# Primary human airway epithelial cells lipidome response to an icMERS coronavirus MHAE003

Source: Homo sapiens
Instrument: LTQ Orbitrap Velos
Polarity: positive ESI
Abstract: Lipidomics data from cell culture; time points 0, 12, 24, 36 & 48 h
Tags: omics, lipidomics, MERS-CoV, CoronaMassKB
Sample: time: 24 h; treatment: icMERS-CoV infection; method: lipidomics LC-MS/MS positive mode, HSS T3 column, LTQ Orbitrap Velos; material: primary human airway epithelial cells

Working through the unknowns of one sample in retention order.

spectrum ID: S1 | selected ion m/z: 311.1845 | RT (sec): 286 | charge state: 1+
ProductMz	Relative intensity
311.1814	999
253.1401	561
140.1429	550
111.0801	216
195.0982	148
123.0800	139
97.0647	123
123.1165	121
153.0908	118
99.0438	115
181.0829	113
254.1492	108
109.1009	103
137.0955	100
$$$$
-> Small ions: 140.1429 C9H18N+, 123.1165 C9H15+, 109.1009 C8H13+. No formula scored well. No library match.

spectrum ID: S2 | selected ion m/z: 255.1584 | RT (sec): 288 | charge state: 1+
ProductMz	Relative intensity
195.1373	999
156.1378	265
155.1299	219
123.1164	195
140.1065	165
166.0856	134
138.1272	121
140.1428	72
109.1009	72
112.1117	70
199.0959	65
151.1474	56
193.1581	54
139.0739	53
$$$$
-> Best ion formula, uncertain: C14H23O4+. Estimated probability 0.63.
Fragment ions: 109.1009 C8H13+ | 123.1164 C9H15+ | 139.0739 C8H11O2+ | 151.1474 C11H19+ | 193.1581 C13H21O+ (loss of CH2O3) | 195.1373 C12H19O2+ (loss of C2H4O2) | 199.0959 C10H15O4+ (loss of C4H8)

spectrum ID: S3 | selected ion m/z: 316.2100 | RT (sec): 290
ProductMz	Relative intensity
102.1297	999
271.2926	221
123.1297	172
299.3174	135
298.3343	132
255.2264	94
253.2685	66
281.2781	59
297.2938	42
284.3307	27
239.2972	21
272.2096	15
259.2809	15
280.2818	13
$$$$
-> Composition C16H30NO5+; not identified further. This scan alone may not settle the call. Much of the strong signal is not assigned to this ion.
